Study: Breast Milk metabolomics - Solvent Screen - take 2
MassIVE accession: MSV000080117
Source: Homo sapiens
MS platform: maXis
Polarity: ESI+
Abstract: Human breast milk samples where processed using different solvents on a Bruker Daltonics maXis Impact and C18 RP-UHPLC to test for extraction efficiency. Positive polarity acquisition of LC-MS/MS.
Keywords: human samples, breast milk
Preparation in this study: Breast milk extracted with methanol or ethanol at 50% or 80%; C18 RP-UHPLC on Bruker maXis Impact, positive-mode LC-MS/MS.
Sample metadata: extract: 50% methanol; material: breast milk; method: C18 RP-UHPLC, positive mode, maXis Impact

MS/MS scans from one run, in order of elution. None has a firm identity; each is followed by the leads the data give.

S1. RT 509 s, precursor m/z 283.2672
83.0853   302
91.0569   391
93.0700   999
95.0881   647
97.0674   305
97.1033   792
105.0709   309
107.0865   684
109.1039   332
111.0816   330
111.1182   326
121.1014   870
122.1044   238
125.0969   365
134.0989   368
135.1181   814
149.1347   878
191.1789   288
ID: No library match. Formula: undetermined. Fragments with one fitting formula: 111.1182 C8H15+, 83.0853 C6H11+.

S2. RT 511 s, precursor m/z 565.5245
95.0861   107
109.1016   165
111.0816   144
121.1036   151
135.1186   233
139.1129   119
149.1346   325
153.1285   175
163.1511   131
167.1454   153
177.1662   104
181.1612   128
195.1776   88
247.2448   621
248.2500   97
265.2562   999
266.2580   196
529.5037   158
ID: Ion formula probably C36H69O4+. This scan alone may not settle the call. Some main peaks are unassigned, so the spectrum may be mixed.

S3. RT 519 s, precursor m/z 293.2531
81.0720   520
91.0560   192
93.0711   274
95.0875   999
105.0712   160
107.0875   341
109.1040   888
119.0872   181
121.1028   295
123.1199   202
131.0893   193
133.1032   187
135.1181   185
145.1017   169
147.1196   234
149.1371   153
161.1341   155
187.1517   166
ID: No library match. Formula: undetermined. Fragments with one fitting formula: 93.0711 C7H9+.

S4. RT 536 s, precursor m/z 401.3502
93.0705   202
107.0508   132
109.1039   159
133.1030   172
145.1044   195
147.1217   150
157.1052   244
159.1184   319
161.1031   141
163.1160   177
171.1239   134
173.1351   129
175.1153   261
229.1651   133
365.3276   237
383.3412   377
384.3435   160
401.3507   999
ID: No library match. Formula: undetermined. Precursor loses H2O to 383.3412, 2 H2O to 365.3276. Fragments with one fitting formula: 93.0705 C7H9+.

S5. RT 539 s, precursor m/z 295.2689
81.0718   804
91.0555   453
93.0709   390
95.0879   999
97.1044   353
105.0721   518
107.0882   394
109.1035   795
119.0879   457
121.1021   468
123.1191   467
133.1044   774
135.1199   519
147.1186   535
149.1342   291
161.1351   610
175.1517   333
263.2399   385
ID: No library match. Formula: undetermined. Precursor loses CH4O to 263.2399. Fragments with one fitting formula: 93.0709 C7H9+.

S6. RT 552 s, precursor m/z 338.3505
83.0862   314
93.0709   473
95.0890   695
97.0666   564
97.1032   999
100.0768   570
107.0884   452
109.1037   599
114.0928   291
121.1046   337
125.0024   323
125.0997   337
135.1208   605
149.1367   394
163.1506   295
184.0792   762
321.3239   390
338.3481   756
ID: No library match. Formula: undetermined. Precursor loses NH3 to 321.3239. Fragments with one fitting formula: 114.0928 C6H12NO+, 93.0709 C7H9+, 83.0862 C6H11+.

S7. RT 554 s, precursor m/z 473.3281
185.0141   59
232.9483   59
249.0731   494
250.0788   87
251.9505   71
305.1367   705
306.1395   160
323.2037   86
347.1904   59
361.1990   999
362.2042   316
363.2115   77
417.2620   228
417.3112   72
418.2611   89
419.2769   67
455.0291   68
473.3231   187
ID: [M+H]+ of C29H44O5; a weak lead is CC(C=O)=CC=COC(=O)CC(C)C1CCC2C3C(O)CC4CC(O)CCC4(C)C3CCC12C or something close to it. This scan alone may not settle the call.
Chance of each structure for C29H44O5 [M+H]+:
  CC(C=O)=CC=COC(=O)CC(C)C1CCC2C3C(O)CC4CC(O)CCC4(C)C3CCC12C, p=0.15
  none of these, p=0.85

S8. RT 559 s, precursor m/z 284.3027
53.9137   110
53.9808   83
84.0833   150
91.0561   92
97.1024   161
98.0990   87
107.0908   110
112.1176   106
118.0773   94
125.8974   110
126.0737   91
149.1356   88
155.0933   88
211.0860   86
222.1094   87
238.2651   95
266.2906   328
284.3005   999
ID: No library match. Formula: undetermined. Precursor loses H2O to 266.2906.

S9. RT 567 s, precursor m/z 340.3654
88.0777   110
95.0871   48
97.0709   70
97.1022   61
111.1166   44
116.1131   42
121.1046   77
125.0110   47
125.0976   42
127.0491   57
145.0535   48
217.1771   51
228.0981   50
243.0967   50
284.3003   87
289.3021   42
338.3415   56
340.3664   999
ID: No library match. Formula: undetermined. Precursor loses C4H8 to 284.3003. Fragments with one fitting formula: 111.1166 C8H15+, 97.1022 C7H13+, 95.0871 C7H11+.

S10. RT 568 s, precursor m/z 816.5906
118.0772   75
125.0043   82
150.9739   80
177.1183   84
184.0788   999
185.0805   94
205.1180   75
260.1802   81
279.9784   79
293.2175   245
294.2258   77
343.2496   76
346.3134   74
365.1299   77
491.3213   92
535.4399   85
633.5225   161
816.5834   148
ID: Ion formula probably C48H83NO7P+. Some main peaks are unassigned, so the spectrum may be mixed.

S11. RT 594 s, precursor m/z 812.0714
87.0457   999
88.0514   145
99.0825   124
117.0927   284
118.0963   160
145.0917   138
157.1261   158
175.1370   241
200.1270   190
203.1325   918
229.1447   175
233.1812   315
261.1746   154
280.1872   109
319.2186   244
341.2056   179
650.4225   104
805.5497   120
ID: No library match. Formula: undetermined. Fragments with one fitting formula: 118.0963 C4H12N3O+, 117.0927 C6H13O2+, 87.0457 C4H7O2+.

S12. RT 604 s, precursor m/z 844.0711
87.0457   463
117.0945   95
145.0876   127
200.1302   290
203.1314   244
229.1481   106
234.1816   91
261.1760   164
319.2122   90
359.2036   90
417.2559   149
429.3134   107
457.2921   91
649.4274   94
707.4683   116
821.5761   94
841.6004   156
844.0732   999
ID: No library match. Formula: undetermined. Fragments with one fitting formula: 87.0457 C4H7O2+.

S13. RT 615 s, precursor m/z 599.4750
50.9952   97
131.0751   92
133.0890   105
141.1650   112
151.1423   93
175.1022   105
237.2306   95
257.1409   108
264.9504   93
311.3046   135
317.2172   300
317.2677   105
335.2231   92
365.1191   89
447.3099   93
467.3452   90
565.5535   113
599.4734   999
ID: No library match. Formula: undetermined. Fragments with one fitting formula: 141.1650 C10H21+.

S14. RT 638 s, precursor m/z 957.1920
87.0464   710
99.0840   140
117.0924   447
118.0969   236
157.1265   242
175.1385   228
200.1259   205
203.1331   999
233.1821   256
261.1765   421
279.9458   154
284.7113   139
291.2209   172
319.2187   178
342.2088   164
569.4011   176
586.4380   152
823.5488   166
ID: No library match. Formula: undetermined. Fragments with one fitting formula: 118.0969 C4H12N3O+, 117.0924 C6H13O2+.

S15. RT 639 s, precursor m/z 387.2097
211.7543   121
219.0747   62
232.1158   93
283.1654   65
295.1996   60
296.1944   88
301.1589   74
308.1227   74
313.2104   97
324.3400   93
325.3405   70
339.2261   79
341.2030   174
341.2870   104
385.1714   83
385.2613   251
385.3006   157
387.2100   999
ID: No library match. Formula: undetermined. Precursor loses CH2O2 to 341.2030, C2H2O3 to 313.2104.
